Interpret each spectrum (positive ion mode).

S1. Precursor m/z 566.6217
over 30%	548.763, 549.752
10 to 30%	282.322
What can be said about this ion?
Tentative composition C38H80NO+. This scan alone may not settle the call. Elutes at 68.9 min.

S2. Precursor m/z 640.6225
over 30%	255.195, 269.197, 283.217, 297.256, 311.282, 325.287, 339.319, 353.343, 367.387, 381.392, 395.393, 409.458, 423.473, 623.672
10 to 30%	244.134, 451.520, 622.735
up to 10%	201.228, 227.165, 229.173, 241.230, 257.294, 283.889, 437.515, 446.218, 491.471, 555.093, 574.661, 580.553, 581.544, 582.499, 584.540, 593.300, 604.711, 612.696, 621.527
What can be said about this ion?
Tentative composition C40H82NO4+. Elutes at 69.0 min.

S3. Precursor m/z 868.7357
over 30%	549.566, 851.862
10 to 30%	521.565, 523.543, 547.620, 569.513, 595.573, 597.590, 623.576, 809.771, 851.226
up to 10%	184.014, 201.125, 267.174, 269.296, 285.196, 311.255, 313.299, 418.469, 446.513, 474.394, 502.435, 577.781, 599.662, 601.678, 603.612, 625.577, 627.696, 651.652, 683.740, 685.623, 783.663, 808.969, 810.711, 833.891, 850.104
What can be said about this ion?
Tentative composition C55H98NO6+. This scan alone may not settle the call. Elutes at 69.0 min.

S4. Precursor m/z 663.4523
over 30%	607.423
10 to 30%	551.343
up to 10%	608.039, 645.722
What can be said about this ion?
Ion formula C42H64O4P+; adduct and structure open. This scan alone may not settle the call. Elutes at 69.1 min.

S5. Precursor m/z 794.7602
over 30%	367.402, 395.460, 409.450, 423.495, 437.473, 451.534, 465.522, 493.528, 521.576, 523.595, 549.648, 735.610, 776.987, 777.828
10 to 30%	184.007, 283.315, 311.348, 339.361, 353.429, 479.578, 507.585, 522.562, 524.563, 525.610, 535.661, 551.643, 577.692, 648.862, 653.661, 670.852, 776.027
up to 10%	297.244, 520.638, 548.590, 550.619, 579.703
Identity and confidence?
Tentative composition C50H100NO5+. This scan alone may not settle the call. Elutes at 69.1 min.

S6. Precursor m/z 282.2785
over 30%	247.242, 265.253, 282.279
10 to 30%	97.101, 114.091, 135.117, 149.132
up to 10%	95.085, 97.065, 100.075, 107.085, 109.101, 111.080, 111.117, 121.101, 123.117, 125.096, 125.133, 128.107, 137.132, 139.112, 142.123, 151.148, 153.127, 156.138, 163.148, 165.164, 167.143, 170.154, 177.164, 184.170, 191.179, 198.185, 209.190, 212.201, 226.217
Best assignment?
Precursor loses NH3 to 265.253, H2O + NH3 to 247.242. Assigned ions: 265.253 C18H33O+, 247.242 C18H31+. A weak lead: FA 18:1 amide, C18H35NO, [M+H]+. Confidence 0.61. Elutes at 69.1 min.

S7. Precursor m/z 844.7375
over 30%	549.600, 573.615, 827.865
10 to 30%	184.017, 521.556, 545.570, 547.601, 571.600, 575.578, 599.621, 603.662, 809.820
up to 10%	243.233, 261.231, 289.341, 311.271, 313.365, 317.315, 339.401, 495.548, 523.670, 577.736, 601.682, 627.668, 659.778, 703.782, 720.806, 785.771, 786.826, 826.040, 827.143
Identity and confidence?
Tentative composition C53H98NO6+. Elutes at 69.2 min.

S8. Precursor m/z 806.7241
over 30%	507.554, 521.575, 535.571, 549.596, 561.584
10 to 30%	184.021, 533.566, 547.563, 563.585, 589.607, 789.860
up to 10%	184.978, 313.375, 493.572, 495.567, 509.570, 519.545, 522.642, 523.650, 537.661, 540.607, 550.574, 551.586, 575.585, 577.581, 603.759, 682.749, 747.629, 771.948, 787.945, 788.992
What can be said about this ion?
Ion formula C50H96NO6+; adduct and structure open. This scan alone may not settle the call. Elutes at 69.2 min.

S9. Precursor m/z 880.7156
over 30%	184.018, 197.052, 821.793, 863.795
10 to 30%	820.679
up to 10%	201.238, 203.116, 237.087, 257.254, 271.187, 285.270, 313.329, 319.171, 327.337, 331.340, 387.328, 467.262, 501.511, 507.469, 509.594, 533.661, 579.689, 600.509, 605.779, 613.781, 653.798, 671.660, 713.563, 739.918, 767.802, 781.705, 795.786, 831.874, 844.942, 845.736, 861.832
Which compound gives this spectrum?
Tentative composition C50H100NNaO7P+. This scan alone may not settle the call. Much of the strong signal is not assigned to this ion. Elutes at 69.2 min.

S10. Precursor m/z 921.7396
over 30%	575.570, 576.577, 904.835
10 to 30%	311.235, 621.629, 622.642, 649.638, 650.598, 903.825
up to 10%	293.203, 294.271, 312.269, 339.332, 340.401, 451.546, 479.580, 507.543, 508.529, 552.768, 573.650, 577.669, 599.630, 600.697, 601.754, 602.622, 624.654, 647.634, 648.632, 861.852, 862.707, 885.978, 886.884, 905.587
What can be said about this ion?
Tentative composition C54H102N2O7P+. Another ion of the same compound would help confirm this. Confidence 0.54. Elutes at 69.3 min.

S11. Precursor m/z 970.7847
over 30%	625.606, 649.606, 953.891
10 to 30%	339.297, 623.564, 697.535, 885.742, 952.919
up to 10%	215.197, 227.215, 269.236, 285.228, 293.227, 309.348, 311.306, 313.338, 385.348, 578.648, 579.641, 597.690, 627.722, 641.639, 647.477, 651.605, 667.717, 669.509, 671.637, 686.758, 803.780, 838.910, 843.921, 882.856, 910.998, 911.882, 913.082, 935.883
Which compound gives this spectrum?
Tentative composition C63H104NO6+. Elutes at 69.4 min.

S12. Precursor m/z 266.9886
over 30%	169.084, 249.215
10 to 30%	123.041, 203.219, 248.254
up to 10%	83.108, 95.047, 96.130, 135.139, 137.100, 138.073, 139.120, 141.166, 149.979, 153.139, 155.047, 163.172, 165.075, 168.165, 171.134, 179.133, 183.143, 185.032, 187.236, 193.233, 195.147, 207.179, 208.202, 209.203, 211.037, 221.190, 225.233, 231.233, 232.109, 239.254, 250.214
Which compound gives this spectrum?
Likely inorganic or metal-containing ion. This scan alone may not settle the call. Confidence 0.78. Elutes at 69.5 min.

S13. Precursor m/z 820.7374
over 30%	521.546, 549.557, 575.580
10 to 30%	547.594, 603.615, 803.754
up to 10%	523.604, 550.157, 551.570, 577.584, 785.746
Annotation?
Ion formula C51H98NO6+; adduct and structure open. This scan alone may not settle the call. Elutes at 69.6 min.

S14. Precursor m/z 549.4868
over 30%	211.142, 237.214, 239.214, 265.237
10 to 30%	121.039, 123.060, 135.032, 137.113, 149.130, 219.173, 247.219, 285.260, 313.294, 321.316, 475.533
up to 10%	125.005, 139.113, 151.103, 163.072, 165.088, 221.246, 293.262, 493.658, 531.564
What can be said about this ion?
Ion formula C35H65O4+; adduct and structure open. This scan alone may not settle the call. Elutes at 69.6 min.

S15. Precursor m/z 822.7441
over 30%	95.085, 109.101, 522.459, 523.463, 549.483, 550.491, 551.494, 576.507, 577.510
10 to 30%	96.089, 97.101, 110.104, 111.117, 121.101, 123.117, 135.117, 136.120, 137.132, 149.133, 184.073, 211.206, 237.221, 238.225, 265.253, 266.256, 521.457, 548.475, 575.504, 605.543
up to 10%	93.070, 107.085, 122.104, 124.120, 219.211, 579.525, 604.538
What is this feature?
Tentative composition C51H98NO6+. What was isolated is the M+2 isotope of that ion. Elutes at 69.6 min.

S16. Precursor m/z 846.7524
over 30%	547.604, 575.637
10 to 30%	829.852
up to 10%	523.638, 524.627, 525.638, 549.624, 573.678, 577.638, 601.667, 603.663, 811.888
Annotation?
Tentative composition C53H100NO6+. Confidence 0.86. Elutes at 69.6 min.

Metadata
Species: Homo sapiens
Acquired on: LTQ Orbitrap Velos
Time: 12 hours
Method: lipidomics, positive mode
Treatment: MERS-CoV delta16 mutant infection
Material: Calu-3 2B4 cells
Title: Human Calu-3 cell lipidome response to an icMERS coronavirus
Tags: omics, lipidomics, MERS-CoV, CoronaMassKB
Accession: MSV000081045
